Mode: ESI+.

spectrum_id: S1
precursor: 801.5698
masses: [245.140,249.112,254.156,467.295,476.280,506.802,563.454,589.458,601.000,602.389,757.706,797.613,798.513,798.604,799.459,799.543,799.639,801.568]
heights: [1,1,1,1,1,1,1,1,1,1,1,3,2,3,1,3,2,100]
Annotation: Tentative composition C42H82NaO12+. A better scan would help confirm this. It comes off at 523 s.

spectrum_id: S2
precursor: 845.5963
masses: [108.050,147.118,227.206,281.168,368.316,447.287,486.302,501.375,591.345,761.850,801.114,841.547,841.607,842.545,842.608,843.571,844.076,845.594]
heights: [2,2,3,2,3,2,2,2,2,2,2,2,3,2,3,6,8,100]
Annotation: Tentative composition C44H86NaO13+. A better scan would help confirm this. It comes off at 523 s.

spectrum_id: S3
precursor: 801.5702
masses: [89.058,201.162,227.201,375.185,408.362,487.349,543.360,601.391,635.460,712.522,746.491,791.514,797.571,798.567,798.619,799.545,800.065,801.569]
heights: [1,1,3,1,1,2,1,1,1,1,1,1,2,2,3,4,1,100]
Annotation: Tentative composition C42H82NaO12+. A better scan would help confirm this. It comes off at 524 s.

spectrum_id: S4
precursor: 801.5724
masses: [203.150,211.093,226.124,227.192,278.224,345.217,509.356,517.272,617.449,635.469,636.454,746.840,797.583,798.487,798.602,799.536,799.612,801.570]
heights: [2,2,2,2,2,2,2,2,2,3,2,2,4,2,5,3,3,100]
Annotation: Tentative composition C42H82NaO12+. A better scan would help confirm this. It comes off at 525 s.

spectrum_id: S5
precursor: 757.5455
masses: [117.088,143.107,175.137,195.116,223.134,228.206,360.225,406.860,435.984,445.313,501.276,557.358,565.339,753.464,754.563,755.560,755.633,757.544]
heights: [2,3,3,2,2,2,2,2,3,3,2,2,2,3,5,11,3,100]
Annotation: Tentative composition C40H78NaO11+. Another ion of the same compound would help confirm this. It comes off at 525 s.

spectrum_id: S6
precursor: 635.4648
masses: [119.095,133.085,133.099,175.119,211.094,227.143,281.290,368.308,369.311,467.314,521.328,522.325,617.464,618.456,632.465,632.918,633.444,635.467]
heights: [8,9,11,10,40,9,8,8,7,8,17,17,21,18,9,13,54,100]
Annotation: Tentative composition C41H63O5+. A better scan would help confirm this. It comes off at 525 s.

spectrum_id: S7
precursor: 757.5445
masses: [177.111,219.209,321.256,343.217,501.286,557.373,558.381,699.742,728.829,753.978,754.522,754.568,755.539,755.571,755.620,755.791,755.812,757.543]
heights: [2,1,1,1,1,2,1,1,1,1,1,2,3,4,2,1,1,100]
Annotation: Tentative composition C40H78NaO11+. Another ion of the same compound would help confirm this. It comes off at 526 s.

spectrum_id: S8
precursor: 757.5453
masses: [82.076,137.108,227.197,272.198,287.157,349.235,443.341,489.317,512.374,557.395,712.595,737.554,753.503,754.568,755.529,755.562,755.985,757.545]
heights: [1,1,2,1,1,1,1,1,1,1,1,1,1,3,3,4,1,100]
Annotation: Tentative composition C40H78NaO11+. Another ion of the same compound would help confirm this. It comes off at 527 s.

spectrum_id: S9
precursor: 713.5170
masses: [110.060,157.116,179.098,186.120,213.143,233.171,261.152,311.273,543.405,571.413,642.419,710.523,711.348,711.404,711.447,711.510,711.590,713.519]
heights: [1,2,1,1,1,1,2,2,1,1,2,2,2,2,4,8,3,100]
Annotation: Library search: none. No confident formula. By mass alone: 110.060 C6H8NO+. It comes off at 528 s.

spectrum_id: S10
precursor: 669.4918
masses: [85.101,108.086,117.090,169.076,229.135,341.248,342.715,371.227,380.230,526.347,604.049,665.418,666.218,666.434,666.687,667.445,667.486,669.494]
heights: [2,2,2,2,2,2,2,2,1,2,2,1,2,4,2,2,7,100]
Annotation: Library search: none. No confident formula. By mass alone: 169.076 C11H9N2+, 85.101 C6H13+. It comes off at 532 s.

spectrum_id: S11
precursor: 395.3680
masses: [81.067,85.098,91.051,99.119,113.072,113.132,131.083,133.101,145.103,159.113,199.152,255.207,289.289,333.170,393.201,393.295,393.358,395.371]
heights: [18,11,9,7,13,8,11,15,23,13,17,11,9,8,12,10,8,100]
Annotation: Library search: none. No confident formula. By mass alone: 133.101 C10H13+, 113.132 C8H17+. It comes off at 534 s.

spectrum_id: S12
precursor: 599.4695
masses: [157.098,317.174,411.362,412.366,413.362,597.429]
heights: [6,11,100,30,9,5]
ann: [null,"C19H25O4+","C29H47O+",null,"C25H49O4+",null]
Annotation: Tentative composition C38H63O5+. A better scan would help confirm this. Estimated probability 0.88. It comes off at 539 s.

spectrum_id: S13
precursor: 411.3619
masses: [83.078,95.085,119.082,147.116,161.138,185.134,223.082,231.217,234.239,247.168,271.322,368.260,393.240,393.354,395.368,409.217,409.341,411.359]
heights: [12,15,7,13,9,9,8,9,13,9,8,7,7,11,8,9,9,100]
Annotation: Tentative composition C29H47O+. It comes off at 540 s.

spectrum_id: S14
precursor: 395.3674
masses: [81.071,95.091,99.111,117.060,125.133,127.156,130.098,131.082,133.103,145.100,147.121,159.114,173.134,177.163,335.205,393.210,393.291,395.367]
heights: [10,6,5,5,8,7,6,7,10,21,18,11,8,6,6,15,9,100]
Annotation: Ion formula C29H47+; adduct and structure open. A better scan would help confirm this. It comes off at 546 s.

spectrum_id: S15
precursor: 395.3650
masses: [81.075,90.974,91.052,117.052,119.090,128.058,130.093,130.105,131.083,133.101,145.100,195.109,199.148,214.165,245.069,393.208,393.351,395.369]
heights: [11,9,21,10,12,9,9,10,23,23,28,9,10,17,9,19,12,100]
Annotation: Tentative composition C29H47+. A better scan would help confirm this. It comes off at 547 s.

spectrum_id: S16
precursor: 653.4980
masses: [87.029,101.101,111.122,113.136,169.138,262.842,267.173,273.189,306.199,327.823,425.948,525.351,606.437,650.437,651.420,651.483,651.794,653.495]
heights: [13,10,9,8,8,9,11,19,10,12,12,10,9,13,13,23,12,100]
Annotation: Tentative composition C38H69O8+. It comes off at 562 s.

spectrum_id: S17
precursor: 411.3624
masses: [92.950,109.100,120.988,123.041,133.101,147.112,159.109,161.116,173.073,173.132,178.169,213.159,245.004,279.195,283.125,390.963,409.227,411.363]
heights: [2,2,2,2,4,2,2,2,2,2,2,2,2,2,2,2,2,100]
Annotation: Tentative composition C29H47O+. It comes off at 571 s.

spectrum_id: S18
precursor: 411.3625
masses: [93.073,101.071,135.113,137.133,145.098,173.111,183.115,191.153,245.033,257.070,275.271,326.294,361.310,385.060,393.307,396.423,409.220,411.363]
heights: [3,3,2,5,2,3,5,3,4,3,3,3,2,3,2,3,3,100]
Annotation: Tentative composition C29H47O+. A better scan would help confirm this. It comes off at 572 s.

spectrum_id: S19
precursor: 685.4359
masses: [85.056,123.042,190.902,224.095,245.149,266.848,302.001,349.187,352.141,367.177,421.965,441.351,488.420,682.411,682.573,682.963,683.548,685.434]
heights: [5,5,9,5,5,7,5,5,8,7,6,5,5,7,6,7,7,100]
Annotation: Ion formula C42H63NaO4P+; adduct and structure open. Another ion of the same compound would help confirm this. It comes off at 598 s.

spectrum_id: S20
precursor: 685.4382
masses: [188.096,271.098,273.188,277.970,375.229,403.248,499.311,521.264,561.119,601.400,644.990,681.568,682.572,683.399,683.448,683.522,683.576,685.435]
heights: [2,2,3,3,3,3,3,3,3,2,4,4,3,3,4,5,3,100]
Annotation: Tentative composition C42H63NaO4P+. Another ion of the same compound would help confirm this. It comes off at 599 s.

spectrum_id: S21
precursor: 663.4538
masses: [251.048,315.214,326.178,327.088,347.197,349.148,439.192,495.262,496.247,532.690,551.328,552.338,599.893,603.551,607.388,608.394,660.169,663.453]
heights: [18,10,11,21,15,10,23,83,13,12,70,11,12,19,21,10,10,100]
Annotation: Ion formula C42H64O4P+; adduct and structure open. It comes off at 600 s.

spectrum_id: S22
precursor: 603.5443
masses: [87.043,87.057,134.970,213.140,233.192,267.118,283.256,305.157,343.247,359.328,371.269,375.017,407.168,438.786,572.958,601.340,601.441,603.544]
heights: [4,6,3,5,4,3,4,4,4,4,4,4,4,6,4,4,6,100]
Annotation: Tentative composition C36H72N2NaO3+. Another ion of the same compound would help confirm this. It comes off at 601 s.

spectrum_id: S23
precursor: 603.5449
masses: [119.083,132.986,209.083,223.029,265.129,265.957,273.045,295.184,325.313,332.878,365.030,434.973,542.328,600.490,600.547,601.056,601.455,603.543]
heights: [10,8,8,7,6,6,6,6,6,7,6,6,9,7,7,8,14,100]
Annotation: Tentative composition C36H72N2NaO3+. Another ion of the same compound would help confirm this. It comes off at 602 s.

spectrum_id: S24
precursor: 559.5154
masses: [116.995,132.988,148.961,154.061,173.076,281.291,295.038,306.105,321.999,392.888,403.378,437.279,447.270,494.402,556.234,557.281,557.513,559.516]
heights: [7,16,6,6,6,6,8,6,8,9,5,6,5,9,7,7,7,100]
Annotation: Tentative composition C34H68N2NaO2+. Another ion of the same compound would help confirm this. It comes off at 615 s.

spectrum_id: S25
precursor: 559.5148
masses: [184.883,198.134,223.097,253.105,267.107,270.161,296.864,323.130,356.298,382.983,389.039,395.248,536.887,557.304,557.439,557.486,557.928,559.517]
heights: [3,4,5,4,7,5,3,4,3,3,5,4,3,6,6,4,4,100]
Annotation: Tentative composition C34H68N2NaO2+. Another ion of the same compound would help confirm this. It comes off at 617 s.
